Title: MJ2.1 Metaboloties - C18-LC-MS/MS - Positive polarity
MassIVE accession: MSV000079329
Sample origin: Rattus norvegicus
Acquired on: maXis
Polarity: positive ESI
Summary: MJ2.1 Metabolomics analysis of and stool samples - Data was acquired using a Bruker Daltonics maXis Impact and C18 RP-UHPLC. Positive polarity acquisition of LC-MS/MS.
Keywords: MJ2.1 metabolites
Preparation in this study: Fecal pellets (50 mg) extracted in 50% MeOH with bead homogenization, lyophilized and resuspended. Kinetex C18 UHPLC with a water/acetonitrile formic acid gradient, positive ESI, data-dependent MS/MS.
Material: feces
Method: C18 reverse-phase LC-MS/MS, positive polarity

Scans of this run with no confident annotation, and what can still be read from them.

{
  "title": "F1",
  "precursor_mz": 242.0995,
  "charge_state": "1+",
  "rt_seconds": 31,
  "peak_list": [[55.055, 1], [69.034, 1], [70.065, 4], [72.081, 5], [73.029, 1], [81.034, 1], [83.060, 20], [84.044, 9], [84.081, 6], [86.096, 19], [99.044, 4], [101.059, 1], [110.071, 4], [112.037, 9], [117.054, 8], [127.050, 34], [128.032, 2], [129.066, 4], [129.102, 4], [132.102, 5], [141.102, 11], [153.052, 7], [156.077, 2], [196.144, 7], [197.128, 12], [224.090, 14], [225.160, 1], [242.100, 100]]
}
The ion is C9H17NNaO5+.

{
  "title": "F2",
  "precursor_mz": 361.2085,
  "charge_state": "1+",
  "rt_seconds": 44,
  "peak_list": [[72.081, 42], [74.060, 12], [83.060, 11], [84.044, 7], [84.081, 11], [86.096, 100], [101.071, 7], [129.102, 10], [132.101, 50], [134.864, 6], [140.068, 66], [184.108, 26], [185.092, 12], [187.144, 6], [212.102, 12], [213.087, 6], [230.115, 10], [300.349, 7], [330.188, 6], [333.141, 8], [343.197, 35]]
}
Tentatively Gln-Thr-Leu, CC(C)CC(NC(=O)C(NC(=O)C(N)CCC(N)=O)C(C)O)C(=O)O or a related isomer (C15H28N4O6, [M+H]+). (p = 0.51).
Peaks:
m/z 72.081 C4H10N+
m/z 74.060 C3H8NO+
m/z 83.060 C4H7N2+
m/z 84.044 C4H6NO+
m/z 84.081 C5H10N+
m/z 86.096 C5H12N+
m/z 101.071 C4H9N2O+
m/z 129.102 C6H13N2O+
m/z 132.101 C6H14NO2+
m/z 140.068 C5H8N4O+•
m/z 184.108 C8H14N3O2+ (C7H15NO4 lost)
m/z 185.092 C8H13N2O3+ (C7H16N2O3 lost)
m/z 187.144 C9H19N2O2+ (C6H10N2O4 lost)
m/z 212.102 C9H14N3O3+ (C6H15NO3 lost)
m/z 213.087 C9H13N2O4+ (C6H16N2O2 lost)
m/z 343.197 C15H27N4O5+ (H2O lost)
Ranked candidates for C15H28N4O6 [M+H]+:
Gln-Thr-Leu, CC(C)CC(NC(=O)C(NC(=O)C(N)CCC(N)=O)C(C)O)C(=O)O 30%
Gln-Thr-Ile, CCC(C)C(NC(=O)C(NC(=O)C(N)CCC(N)=O)C(C)O)C(=O)O 11%
other 59%

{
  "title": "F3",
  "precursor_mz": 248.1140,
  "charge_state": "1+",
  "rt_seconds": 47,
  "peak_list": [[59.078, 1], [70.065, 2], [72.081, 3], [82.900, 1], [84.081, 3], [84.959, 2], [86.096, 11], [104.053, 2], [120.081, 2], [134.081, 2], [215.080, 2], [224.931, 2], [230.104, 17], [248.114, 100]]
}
Mass differences fit H2O to 230.104, C6H8O6 to 72.081. By mass alone: 134.081 C5H12NO3+, 120.081 C8H10N+, 86.096 C5H12N+, 84.081 C5H10N+, 72.081 C4H10N+, 70.065 C4H8N+. Often a marker: 86.096 (leucine or isoleucine immonium), 84.081 (lysine or pipecolate immonium); isomers are possible. Ranked ion formulas (unconfirmed): C11H22NOS2+ (score 0.12, explains 73%). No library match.

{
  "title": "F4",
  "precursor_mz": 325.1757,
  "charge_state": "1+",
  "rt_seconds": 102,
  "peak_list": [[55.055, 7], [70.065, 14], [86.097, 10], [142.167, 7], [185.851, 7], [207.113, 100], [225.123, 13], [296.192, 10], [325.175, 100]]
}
Ranked ion formulas (unconfirmed): C16H25N2O5+ (score 0.66, explains 65%). The first would be C16H24N2O5 as [M+H]+. If C16H25N2O5+: fragment formulas: 225.123 C11H17N2O3+, 207.113 C11H15N2O2+, 86.097 C5H12N+, 70.065 C4H8N+, 55.055 C4H7+. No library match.

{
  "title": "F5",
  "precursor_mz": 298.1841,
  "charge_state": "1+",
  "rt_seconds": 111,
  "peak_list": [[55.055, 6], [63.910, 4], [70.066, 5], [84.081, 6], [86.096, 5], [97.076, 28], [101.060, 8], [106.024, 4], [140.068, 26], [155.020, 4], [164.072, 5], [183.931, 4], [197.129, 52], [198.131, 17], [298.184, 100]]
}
Best ion formula, uncertain: C15H25N2O4+. The selected precursor is its M+1 isotope peak. (p = 0.72)

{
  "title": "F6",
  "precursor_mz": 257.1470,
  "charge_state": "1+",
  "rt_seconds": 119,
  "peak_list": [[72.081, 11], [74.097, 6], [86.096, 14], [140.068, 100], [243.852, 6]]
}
By mass alone: 86.096 C5H12N+, 74.097 C4H12N+, 72.081 C4H10N+. Formula: undetermined. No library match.

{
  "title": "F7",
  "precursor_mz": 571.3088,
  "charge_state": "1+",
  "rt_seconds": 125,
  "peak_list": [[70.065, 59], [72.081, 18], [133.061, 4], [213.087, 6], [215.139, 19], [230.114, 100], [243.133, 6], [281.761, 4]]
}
By mass alone: 72.081 C4H10N+, 70.065 C4H8N+. Often a marker: 70.065 (proline immonium); isomers are possible. Formula: undetermined. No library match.

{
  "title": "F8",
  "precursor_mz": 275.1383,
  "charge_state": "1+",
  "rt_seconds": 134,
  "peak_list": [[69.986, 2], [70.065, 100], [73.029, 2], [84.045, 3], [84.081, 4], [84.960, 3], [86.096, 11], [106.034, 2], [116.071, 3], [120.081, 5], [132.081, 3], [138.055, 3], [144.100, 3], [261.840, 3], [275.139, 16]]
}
Best ion formula, uncertain: C15H19N2O3+. (p = 0.73).
Peaks:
m/z 70.065 C4H8N+
m/z 84.081 C5H10N+ (C10H9NO3 lost)
m/z 86.096 C5H12N+ (C10H7NO3 lost)
m/z 120.081 C8H10N+ (C7H9NO3 lost)
m/z 275.139 precursor
Ranked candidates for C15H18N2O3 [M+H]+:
O=C(O)C1Cc2ccccc2CN1C(=O)C1CCCN1 9%
O=C(NC1(C(=O)O)Cc2ccccc2C1)C1CCCN1 (in silico) 4%
other 87%

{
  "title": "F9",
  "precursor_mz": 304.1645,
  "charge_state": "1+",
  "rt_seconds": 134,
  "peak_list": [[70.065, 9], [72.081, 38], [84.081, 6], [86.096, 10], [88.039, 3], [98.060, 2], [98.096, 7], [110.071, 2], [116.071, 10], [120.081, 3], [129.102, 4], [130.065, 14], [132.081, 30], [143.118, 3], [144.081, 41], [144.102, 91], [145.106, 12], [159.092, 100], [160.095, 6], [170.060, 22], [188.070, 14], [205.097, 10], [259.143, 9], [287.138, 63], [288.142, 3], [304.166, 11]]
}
Likely Val-trp, CC(C)C(N)C(=O)NC(Cc1c[nH]c2ccccc12)C(=O)O or a close isomer (C16H21N3O3, [M+H]+). Class: Carboxylic acids and derivatives. (p = 0.71).
Peaks:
m/z 70.065 C4H8N+
m/z 72.081 C4H10N+
m/z 84.081 C5H10N+
m/z 86.096 C5H12N+
m/z 98.096 C6H12N+
m/z 116.071 C5H10NO2+ (C11H12N2O lost)
m/z 130.065 C9H8N+ (C7H14N2O3 lost)
m/z 132.081 C9H10N+ (C7H12N2O3 lost)
m/z 144.081 C10H10N+ (C6H12N2O3 lost)
m/z 144.102 C7H14NO2+ (C9H8N2O lost)
m/z 159.092 C10H11N2+ (C6H11NO3 lost)
m/z 170.060 C11H8NO+ (C5H14N2O2 lost)
m/z 188.070 C11H10NO2+ (C5H12N2O lost)
m/z 205.097 C11H13N2O2+ (C5H9NO lost)
m/z 259.143 C15H19N2O2+ (CH3NO lost)
m/z 287.138 C16H19N2O3+ (NH3 lost)
m/z 304.166 precursor
Ranked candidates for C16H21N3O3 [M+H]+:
Val-trp, CC(C)C(N)C(=O)NC(Cc1c[nH]c2ccccc12)C(=O)O 71%
tryptophylvaline, CC(C)C(NC(=O)C(N)Cc1c[nH]c2ccccc12)C(=O)O 4%
2-(2-aminopentanoylamino)-3-(1H-indol-3-yl)propanoic acid, CCCC(N)C(=O)NC(Cc1c[nH]c2ccccc12)C(=O)O 3%
other 22%

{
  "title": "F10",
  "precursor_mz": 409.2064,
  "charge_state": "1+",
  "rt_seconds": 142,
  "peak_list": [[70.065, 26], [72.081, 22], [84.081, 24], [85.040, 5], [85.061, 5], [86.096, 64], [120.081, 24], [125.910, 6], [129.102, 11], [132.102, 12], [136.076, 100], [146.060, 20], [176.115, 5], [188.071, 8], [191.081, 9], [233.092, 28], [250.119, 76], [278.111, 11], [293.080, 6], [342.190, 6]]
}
Tentatively Tyr-Leu-Asn, CC(C)CC(NC(=O)C(N)Cc1ccc(O)cc1)C(=O)NC(CC(N)=O)C(=O)O or a related isomer (C19H28N4O6, [M+H]+). (p = 0.50).
Peaks:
m/z 70.065 C4H8N+
m/z 72.081 C4H10N+
m/z 84.081 C5H10N+
m/z 85.040 C3H5N2O+
m/z 86.096 C5H12N+
m/z 120.081 C8H10N+
m/z 129.102 C6H13N2O+
m/z 132.102 C6H14NO2+
m/z 136.076 C8H10NO+
m/z 146.060 C9H8NO+
m/z 188.071 C11H10NO2+
m/z 191.081 C10H11N2O2+
m/z 233.092 C12H13N2O3+ (C7H16N2O3 lost)
m/z 250.119 C12H16N3O3+ (C7H13NO3 lost)

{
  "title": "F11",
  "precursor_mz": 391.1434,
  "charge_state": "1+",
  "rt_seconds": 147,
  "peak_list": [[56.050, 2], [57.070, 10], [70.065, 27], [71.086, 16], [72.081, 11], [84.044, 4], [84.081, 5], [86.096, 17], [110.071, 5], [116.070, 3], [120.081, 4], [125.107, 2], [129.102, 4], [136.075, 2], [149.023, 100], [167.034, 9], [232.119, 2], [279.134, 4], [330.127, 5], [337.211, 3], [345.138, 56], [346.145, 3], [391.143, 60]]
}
Mass differences fit CH2O2 to 345.138. Ranked ion formulas (unconfirmed): C18H23N4O4S+ (score 0.78, explains 95%). The first would be C18H22N4O4S as [M+H]+. If C18H23N4O4S+: fragment formulas: 345.138 C17H21N4O2S+, 330.127 C17H20N3O2S+, 279.134 C14H19N2O4+, 167.034 C8H7O4+, 149.023 C8H5O3+, 129.102 C6H13N2O+, 110.071 C5H8N3+, 86.096 C5H12N+, 84.081 C5H10N+, 72.081 C4H10N+, 71.086 C5H11+, 70.065 C4H8N+, 57.070 C4H9+. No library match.

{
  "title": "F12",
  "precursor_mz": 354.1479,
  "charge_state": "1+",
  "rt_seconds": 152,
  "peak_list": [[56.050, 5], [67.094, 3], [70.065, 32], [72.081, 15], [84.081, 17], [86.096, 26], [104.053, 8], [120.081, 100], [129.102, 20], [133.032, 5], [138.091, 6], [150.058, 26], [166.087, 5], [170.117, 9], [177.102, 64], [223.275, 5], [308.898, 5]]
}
Ion C16H24N3O4S+, likely [M+H]+ of C16H23N3O4S; structure open. Class: Carboxylic acids and derivatives. (p = 1.00).
Peaks:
m/z 56.050 C3H6N+
m/z 70.065 C4H8N+
m/z 72.081 C4H10N+
m/z 84.081 C5H10N+
m/z 86.096 C5H12N+
m/z 104.053 C4H10NS+
m/z 120.081 C8H10N+
m/z 129.102 C6H13N2O+
m/z 133.032 C5H9O2S+
m/z 138.091 C8H12NO+
m/z 150.058 C5H12NO2S+
m/z 166.087 C9H12NO2+ (C7H12N2O2S lost)
m/z 170.117 C9H16NO2+ (C7H8N2O2S lost)
m/z 177.102 C10H13N2O+ (C6H11NO3S lost)
Ranked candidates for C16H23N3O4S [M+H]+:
Gly-Phe-Met, CSCCC(NC(=O)C(Cc1ccccc1)NC(=O)CN)C(=O)O 30%
Phe-Gly-Met, CSCCC(NC(=O)CNC(=O)C(N)Cc1ccccc1)C(=O)O 7%
other 63%

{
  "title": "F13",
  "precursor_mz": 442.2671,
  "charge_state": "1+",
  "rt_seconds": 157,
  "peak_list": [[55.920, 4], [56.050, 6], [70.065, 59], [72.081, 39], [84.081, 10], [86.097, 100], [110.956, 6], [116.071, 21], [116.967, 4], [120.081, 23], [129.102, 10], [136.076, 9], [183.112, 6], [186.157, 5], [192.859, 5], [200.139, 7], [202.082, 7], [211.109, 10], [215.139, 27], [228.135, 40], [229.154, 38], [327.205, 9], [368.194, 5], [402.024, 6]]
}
Ion C20H36N5O6+, likely [M+H]+ of C20H35N5O6; structure open. (p = 0.88).
Peaks:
m/z 56.050 C3H6N+
m/z 70.065 C4H8N+
m/z 72.081 C4H10N+
m/z 84.081 C5H10N+
m/z 86.097 C5H12N+
m/z 116.071 C5H10NO2+
m/z 120.081 C8H10N+
m/z 129.102 C6H13N2O+
m/z 136.076 C8H10NO+
m/z 183.112 C9H15N2O2+
m/z 200.139 C9H18N3O2+
m/z 202.082 C7H12N3O4+
m/z 211.109 C10H15N2O3+
m/z 215.139 C10H19N2O3+
m/z 228.135 C10H18N3O3+
m/z 229.154 C11H21N2O3+
Ranked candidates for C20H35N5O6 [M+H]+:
CCC(C)C(NC(=O)C(N)CC(N)=O)C(=O)NC(C(=O)N1CCCC1C(=O)O)C(C)C (in silico) 10%
CC(C)CC(NC(=O)C(N)CC(N)=O)C(=O)NC(C(=O)N1CCCC1C(=O)O)C(C)C (in silico) 3%
other 87%

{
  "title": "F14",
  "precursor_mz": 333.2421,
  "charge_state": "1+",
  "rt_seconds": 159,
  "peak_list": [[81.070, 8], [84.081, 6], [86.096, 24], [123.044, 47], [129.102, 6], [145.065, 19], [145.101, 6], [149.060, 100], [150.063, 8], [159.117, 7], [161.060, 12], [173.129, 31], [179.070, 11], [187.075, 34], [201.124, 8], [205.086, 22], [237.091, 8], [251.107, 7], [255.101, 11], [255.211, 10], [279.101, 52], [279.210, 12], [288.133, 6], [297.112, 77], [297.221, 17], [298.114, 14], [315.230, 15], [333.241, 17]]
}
Mass differences fit 2 H2O to 297.221, 3 H2O to 279.210. By mass alone: 159.117 C12H15+, 145.101 C11H13+, 129.102 C6H13N2O+, 123.044 C7H7O2+, 86.096 C5H12N+, 84.081 C5H10N+, 81.070 C6H9+. Often a marker: 86.096 (leucine or isoleucine immonium); isomers are possible. Formula: undetermined. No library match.

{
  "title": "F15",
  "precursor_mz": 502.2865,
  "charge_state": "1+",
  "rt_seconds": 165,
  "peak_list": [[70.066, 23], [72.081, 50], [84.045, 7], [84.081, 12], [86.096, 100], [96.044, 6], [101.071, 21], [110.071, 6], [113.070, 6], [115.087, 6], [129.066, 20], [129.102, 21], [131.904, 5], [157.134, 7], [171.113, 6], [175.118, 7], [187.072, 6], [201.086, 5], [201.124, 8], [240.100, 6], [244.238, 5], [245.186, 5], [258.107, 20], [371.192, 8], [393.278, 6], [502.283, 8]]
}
Best ion formula, uncertain: C22H40N5O8+. (p = 0.55).
Peaks:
m/z 70.066 C4H8N+
m/z 72.081 C4H10N+
m/z 84.045 C4H6NO+
m/z 84.081 C5H10N+
m/z 86.096 C5H12N+
m/z 96.044 C5H6NO+
m/z 101.071 C4H9N2O+
m/z 110.071 C5H8N3+
m/z 113.070 C5H9N2O+
m/z 115.087 C5H11N2O+
m/z 129.066 C5H9N2O2+
m/z 129.102 C6H13N2O+
m/z 157.134 C8H17N2O+
m/z 171.113 C8H15N2O2+
m/z 175.118 C6H15N4O2+
m/z 201.124 C9H17N2O3+
m/z 244.238 C13H30N3O+
m/z 245.186 C12H25N2O3+
m/z 258.107 C10H16N3O5+
m/z 371.192 C16H27N4O6+ (C6H13NO2 lost)
m/z 502.283 precursor

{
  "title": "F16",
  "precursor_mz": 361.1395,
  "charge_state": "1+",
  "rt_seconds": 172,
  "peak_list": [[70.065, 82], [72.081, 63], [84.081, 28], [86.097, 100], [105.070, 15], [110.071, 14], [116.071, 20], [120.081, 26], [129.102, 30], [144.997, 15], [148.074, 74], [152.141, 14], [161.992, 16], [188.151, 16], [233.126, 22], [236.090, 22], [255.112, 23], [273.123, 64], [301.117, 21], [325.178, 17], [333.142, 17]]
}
By mass alone: 129.102 C6H13N2O+, 120.081 C8H10N+, 116.071 C5H10NO2+, 105.070 C8H9+, 86.097 C5H12N+, 84.081 C5H10N+, 72.081 C4H10N+, 70.065 C4H8N+. Often a marker: 120.081 (phenylalanine immonium), 86.097 (leucine or isoleucine immonium), 84.081 (lysine or pipecolate immonium); isomers are possible. Formula: undetermined. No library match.

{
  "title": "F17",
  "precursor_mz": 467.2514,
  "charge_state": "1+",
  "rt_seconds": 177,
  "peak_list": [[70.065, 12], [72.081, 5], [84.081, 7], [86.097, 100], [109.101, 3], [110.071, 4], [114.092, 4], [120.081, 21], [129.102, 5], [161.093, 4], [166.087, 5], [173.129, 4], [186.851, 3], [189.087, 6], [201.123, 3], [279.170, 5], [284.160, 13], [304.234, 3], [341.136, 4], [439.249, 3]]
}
Best ion formula, uncertain: C22H35N4O7+. (p = 0.61).
Peaks:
m/z 70.065 C4H8N+
m/z 72.081 C4H10N+
m/z 84.081 C5H10N+
m/z 86.097 C5H12N+
m/z 120.081 C8H10N+
m/z 129.102 C6H13N2O+
m/z 166.087 C9H12NO2+
m/z 173.129 C8H17N2O2+
m/z 189.087 C7H13N2O4+
m/z 279.170 C15H23N2O3+ (C7H12N2O4 lost)
m/z 284.160 C13H22N3O4+ (C9H13NO3 lost)

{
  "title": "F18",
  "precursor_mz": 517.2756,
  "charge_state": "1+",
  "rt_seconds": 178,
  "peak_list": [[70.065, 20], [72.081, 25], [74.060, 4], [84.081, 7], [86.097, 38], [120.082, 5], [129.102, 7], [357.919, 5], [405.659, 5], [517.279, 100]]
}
By mass alone: 129.102 C6H13N2O+, 86.097 C5H12N+, 84.081 C5H10N+, 74.060 C3H8NO+, 72.081 C4H10N+, 70.065 C4H8N+. Often a marker: 86.097 (leucine or isoleucine immonium), 84.081 (lysine or pipecolate immonium), 70.065 (proline immonium); isomers are possible. Formula: undetermined. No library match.

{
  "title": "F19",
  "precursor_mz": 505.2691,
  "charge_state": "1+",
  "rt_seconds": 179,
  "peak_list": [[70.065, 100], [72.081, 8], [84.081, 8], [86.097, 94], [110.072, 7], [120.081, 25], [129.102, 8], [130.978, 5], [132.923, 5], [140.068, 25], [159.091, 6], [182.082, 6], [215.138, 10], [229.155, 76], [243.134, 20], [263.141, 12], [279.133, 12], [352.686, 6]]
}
By mass alone: 159.091 C10H11N2+, 120.081 C8H10N+, 86.097 C5H12N+, 84.081 C5H10N+, 72.081 C4H10N+, 70.065 C4H8N+. Often a marker: 120.081 (phenylalanine immonium), 86.097 (leucine or isoleucine immonium), 70.065 (proline immonium); isomers are possible. Formula: undetermined. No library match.
